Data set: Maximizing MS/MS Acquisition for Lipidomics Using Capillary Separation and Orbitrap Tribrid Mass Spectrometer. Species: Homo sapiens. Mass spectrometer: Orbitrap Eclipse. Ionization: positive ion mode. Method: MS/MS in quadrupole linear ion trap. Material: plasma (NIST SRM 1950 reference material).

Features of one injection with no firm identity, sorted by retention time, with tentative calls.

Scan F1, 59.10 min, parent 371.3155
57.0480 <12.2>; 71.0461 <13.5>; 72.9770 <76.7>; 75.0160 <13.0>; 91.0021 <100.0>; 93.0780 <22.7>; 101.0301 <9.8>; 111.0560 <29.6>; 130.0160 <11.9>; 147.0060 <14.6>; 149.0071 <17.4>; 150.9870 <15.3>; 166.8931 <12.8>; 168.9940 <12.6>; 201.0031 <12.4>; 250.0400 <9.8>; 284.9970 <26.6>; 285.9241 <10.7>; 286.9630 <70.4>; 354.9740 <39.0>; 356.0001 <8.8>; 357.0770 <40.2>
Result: Ion formula probably C22H43O4+. Some main peaks are unassigned, so the spectrum may be mixed.

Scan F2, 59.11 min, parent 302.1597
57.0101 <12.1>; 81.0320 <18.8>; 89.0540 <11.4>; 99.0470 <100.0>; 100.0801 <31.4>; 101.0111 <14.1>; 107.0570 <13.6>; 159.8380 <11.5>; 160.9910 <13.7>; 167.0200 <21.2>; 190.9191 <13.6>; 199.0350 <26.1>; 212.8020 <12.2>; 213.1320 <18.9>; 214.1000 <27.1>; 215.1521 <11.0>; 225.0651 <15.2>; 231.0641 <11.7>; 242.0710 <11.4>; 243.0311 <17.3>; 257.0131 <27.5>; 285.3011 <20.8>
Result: Ion formula probably C14H24NO6+. This scan alone may not settle the call. Some main peaks are unassigned, so the spectrum may be mixed.

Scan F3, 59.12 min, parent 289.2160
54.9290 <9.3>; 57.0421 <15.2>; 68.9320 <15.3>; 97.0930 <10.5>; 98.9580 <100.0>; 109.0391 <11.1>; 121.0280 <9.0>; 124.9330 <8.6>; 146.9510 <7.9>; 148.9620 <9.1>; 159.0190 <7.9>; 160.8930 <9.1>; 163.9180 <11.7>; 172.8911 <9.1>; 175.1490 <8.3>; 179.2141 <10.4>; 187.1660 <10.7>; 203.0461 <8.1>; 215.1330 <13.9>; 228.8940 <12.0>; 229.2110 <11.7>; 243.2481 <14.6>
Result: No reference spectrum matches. No confident formula.

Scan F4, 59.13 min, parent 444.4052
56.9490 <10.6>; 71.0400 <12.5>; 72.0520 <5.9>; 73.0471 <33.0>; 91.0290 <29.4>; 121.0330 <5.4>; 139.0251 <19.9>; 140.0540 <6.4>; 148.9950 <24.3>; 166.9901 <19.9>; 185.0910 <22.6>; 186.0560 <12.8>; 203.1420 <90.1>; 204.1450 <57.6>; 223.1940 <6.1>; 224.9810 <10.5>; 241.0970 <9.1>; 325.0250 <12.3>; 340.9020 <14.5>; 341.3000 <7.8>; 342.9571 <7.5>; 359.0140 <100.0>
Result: Ion formula probably C26H54NO4+. This scan alone may not settle the call. Some main peaks are unassigned, so the spectrum may be mixed.

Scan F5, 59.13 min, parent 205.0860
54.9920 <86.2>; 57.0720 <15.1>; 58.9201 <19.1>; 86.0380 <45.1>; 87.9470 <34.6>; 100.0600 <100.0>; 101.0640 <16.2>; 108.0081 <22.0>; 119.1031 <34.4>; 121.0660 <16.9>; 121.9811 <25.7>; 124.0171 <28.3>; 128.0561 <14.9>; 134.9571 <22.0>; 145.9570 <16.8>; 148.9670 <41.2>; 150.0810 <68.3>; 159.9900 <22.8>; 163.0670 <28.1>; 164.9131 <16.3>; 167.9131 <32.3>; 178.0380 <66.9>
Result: Ion formula probably C12H13O3+. This scan alone may not settle the call. Some main peaks are unassigned, so the spectrum may be mixed.

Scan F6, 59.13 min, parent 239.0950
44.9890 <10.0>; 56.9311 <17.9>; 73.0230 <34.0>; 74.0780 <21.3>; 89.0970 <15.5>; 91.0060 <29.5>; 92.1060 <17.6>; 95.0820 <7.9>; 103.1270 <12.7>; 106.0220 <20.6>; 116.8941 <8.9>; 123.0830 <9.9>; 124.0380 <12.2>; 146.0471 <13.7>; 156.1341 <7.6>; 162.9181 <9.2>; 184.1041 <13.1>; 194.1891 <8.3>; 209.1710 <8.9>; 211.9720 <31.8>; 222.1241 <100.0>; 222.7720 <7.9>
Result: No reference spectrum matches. No confident formula.

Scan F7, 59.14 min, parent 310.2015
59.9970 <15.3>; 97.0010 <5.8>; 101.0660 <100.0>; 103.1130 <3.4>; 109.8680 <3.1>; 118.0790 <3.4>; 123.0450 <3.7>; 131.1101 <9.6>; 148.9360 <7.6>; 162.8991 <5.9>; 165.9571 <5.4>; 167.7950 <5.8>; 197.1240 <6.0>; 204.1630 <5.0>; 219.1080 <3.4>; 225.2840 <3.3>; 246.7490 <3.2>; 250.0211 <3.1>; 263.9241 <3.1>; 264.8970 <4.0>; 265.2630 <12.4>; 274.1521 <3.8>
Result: Ion formula probably C17H28NO4+. This scan alone may not settle the call. Some main peaks are unassigned, so the spectrum may be mixed.

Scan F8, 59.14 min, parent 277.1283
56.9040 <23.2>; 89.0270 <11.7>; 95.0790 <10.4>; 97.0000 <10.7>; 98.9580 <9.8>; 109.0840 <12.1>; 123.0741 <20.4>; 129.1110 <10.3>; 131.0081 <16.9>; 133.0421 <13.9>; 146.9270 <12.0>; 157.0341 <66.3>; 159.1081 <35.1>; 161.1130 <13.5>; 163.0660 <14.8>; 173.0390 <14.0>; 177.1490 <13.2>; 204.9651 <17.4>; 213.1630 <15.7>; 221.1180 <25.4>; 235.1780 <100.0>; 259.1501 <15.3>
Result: Ion formula probably C12H21O7+. Some main peaks are unassigned, so the spectrum may be mixed.

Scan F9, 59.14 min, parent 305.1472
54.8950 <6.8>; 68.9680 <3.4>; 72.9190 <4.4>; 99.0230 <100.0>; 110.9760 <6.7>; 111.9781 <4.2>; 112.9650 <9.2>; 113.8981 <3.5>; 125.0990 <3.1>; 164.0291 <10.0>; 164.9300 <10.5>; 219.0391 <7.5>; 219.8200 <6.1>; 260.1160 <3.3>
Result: Ion formula probably C14H22N2NaO4+. This ion alone may not settle the call. Confidence 0.73.

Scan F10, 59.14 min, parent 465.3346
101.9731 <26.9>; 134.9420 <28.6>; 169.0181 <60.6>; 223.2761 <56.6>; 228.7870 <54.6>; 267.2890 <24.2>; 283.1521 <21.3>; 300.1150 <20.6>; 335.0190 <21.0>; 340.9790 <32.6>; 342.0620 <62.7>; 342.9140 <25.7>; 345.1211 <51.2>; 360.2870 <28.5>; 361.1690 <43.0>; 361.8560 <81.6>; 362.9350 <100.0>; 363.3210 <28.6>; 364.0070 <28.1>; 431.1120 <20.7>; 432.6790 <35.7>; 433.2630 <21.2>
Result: Ion formula probably C26H50KO4+. This ion alone may not settle the call. Some main peaks are unassigned, so the spectrum may be mixed.

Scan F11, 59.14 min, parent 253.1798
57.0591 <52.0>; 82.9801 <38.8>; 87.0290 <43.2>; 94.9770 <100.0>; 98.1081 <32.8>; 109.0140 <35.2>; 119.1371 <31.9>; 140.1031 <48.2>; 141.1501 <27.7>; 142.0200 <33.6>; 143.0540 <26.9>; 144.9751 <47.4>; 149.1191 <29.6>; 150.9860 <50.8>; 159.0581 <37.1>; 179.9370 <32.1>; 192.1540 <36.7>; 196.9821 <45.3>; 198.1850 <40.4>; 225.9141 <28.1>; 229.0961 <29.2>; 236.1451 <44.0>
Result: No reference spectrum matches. No confident formula.

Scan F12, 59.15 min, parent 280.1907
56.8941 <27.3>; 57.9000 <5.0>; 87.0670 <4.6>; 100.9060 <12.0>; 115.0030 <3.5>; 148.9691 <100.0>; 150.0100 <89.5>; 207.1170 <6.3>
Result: Ion formula probably C16H26NO3+. Some main peaks are unassigned, so the spectrum may be mixed.

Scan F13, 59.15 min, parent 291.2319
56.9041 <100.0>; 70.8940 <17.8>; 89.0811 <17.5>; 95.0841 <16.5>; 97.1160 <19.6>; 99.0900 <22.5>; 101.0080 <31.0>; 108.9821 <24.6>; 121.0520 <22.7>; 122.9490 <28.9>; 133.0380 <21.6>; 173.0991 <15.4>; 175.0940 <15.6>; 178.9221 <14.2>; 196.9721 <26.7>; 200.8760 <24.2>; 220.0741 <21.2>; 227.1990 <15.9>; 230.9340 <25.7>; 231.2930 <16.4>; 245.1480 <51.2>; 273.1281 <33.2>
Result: Ion formula probably C19H31O2+. Some main peaks are unassigned, so the spectrum may be mixed.

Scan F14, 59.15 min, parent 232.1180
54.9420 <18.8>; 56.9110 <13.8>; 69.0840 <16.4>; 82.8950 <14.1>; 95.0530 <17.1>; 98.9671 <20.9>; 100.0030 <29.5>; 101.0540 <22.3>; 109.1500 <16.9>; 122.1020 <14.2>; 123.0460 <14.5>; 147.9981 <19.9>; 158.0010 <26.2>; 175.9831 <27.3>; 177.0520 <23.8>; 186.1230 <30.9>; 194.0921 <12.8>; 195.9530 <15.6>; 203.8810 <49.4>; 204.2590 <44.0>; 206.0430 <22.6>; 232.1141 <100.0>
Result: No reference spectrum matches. No confident formula.

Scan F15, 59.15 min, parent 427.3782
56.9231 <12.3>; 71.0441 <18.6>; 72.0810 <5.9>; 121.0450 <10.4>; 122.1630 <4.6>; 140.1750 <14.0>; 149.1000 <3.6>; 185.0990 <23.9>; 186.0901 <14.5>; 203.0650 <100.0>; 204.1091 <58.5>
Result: The ion is C26H51O4+. This scan alone may not settle the call. Some main peaks are unassigned, so the spectrum may be mixed.
